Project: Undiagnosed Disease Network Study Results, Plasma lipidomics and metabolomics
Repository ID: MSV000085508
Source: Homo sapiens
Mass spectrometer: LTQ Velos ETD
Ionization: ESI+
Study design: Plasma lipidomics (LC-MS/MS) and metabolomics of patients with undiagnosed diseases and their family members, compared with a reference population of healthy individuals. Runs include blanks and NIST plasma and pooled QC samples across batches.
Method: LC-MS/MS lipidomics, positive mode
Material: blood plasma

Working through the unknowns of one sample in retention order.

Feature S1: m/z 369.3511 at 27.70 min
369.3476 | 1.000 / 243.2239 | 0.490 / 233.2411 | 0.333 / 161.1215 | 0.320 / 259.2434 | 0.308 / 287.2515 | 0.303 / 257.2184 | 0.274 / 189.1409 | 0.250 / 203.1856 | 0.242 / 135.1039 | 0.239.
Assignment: No annotation.

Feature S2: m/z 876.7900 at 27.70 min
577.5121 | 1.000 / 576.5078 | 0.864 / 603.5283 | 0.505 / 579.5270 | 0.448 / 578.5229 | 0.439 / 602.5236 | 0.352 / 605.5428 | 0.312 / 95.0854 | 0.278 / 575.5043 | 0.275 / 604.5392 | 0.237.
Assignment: Best ion formula, uncertain: C55H104NO6+. What was isolated is the M+2 isotope of that ion.

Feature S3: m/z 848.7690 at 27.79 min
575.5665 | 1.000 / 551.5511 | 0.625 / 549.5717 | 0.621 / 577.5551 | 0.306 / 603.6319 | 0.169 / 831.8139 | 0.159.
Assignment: Best ion formula, uncertain: C53H102NO6+.

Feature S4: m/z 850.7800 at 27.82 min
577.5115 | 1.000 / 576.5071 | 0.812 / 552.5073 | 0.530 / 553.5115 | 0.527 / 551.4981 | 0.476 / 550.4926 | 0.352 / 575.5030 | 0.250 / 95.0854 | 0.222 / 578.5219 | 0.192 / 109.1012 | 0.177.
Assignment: Best ion formula, uncertain: C53H102NO6+. What was isolated is the M+2 isotope of that ion.

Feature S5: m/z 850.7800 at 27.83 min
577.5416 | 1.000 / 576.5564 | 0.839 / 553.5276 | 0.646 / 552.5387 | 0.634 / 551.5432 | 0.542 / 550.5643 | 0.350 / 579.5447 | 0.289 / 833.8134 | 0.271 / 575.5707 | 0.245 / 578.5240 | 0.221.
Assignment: Best ion formula, uncertain: C53H102NO6+. What was isolated is the M+2 isotope of that ion.

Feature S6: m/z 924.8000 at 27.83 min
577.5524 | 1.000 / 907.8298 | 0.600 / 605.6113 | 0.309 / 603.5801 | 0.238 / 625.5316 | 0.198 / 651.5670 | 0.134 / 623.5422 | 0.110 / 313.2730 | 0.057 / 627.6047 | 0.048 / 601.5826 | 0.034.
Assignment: Best ion formula, uncertain: C59H106NO6+. A better scan would help confirm this.

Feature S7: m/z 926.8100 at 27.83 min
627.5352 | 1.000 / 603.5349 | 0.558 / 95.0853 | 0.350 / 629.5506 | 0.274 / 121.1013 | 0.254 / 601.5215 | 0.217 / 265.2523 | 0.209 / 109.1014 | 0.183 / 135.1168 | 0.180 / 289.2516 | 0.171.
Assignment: Best ion formula, uncertain: C59H106NO6+.

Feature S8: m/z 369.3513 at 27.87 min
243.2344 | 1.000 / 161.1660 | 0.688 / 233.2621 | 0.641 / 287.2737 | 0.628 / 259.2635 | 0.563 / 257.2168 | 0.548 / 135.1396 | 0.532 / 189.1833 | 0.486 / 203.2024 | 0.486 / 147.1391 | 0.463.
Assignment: The ion is C27H45+. A better scan would help confirm this. Some main peaks are unassigned, so the spectrum may be mixed.

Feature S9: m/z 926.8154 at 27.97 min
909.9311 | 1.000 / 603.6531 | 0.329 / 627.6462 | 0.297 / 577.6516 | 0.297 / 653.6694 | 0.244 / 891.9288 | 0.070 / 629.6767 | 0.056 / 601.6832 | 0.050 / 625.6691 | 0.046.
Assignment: The ion is C59H108NO6+. A better scan would help confirm this.

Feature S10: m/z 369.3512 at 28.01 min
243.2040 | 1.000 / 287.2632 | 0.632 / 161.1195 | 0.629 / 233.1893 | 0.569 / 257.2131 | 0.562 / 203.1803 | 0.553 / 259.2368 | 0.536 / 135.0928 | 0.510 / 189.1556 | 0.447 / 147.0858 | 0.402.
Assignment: Best ion formula, uncertain: C27H45+. A better scan would help confirm this. Some main peaks are unassigned, so the spectrum may be mixed.

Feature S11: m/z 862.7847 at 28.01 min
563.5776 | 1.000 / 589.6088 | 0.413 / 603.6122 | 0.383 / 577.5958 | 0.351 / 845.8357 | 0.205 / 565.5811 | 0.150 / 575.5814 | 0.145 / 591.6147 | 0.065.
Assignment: Best ion formula, uncertain: C54H104NO6+.

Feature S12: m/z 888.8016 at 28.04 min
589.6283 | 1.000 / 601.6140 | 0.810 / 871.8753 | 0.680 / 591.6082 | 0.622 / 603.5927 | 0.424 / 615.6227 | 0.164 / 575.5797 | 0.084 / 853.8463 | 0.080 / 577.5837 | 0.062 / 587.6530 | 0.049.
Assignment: Best ion formula, uncertain: C56H106NO6+.
Peak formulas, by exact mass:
  589.6283: C41H81O+
  591.6082: C40H79O2+

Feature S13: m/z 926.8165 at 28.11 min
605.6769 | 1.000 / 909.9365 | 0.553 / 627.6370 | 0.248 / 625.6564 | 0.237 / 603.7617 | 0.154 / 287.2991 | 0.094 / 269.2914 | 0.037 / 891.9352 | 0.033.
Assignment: Best ion formula, uncertain: C59H108NO6+.

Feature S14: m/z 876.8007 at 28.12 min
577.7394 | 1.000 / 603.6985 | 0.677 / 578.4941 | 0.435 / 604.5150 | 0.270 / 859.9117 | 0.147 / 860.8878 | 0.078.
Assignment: Best ion formula, uncertain: C55H106NO6+.

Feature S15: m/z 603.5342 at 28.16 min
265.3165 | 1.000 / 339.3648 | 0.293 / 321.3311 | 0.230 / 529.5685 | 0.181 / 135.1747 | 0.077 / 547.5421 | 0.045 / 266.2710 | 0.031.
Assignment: The ion is C39H71O4+. A better scan would help confirm this.

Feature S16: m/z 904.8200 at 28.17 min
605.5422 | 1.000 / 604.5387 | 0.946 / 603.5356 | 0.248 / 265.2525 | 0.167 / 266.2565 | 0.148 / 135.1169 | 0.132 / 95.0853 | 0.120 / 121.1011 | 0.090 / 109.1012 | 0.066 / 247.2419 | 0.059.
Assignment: Best ion formula, uncertain: C57H108NO6+. What was isolated is the M+2 isotope of that ion.

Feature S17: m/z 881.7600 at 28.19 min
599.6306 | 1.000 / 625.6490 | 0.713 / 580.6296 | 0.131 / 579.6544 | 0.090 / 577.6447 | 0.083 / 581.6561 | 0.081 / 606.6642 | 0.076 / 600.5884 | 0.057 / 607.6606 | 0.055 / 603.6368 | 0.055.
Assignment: The ion is C55H102NaO6+. A better scan would help confirm this.

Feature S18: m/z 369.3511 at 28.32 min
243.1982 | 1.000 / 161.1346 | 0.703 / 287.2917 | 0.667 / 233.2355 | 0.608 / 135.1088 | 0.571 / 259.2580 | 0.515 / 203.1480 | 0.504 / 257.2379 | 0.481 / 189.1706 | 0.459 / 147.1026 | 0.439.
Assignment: The ion is C27H45+. A better scan would help confirm this. Some main peaks are unassigned, so the spectrum may be mixed.

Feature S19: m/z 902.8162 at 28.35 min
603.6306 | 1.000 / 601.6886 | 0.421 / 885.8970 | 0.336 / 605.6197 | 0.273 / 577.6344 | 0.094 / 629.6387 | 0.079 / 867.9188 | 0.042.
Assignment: Best ion formula, uncertain: C57H108NO6+. A better scan would help confirm this.

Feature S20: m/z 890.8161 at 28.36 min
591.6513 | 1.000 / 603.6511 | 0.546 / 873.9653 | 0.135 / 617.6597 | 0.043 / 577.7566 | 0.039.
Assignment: Best ion formula, uncertain: C56H108NO6+.

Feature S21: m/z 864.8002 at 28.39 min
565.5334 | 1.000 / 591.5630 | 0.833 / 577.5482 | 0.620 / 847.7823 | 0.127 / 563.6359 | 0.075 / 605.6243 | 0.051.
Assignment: The ion is C54H106NO6+. A better scan would help confirm this.

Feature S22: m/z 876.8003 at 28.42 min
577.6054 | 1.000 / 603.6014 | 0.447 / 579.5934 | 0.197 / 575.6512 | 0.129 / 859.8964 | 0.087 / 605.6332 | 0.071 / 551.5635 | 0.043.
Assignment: Best ion formula, uncertain: C55H106NO6+. A better scan would help confirm this.

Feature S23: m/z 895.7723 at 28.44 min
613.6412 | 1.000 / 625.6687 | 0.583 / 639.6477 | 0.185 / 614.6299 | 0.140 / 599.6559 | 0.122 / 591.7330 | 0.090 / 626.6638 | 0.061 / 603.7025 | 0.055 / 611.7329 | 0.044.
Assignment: The ion is C56H104NaO6+. A better scan would help confirm this.

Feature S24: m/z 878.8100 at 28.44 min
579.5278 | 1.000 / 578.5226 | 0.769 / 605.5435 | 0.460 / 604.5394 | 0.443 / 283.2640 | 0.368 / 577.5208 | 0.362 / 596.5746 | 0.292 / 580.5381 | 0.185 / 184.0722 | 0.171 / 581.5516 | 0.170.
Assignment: Best ion formula, uncertain: C55H106NO6+. What was isolated is the M+2 isotope of that ion.

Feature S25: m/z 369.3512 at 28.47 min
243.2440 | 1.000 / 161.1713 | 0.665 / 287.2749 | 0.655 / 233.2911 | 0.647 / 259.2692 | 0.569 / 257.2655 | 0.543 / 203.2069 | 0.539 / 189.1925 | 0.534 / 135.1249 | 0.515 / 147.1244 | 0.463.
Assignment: Best ion formula, uncertain: C27H45+. A better scan would help confirm this. Some main peaks are unassigned, so the spectrum may be mixed.

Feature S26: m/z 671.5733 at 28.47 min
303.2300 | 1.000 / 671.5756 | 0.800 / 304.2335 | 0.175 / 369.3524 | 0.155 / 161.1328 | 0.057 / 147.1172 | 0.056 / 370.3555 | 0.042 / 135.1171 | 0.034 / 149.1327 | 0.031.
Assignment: Tentatively the lipid CE 18:2 (C45H76O2, [M+Na]+).
Peak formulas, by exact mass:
  147.1172: C11H15+
  161.1328: C12H17+
  303.2300: C18H32NaO2+
  369.3524: C27H45+
  671.5756: precursor

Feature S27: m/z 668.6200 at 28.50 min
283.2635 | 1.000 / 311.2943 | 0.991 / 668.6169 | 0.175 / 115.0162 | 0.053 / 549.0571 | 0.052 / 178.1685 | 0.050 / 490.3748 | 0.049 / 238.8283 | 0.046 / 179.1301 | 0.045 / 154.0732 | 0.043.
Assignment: Best ion formula, uncertain: C41H82NO5+. A better scan would help confirm this.
Peak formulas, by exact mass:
  283.2635: C18H35O2+
  311.2943: C20H39O2+
  668.6169: precursor

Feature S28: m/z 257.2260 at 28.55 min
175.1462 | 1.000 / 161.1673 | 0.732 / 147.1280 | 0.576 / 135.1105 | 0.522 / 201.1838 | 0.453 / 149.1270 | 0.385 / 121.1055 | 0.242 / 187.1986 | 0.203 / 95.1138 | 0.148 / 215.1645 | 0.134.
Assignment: The ion is C19H29+. A better scan would help confirm this. Some main peaks are unassigned, so the spectrum may be mixed.

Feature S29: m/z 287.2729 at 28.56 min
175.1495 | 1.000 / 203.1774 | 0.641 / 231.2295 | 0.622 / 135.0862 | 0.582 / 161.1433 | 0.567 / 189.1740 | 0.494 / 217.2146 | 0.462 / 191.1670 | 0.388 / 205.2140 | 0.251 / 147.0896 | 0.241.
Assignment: The ion is C21H35+. A better scan would help confirm this. Some main peaks are unassigned, so the spectrum may be mixed.

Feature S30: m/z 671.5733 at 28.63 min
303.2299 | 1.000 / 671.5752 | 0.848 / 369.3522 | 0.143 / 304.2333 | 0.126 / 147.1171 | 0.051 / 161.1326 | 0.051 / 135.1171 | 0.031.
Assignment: Tentatively the lipid CE 18:2 (C45H76O2, [M+Na]+).
Peak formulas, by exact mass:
  147.1171: C11H15+
  161.1326: C12H17+
  303.2299: C18H32NaO2+
  369.3522: C27H45+
  671.5752: precursor
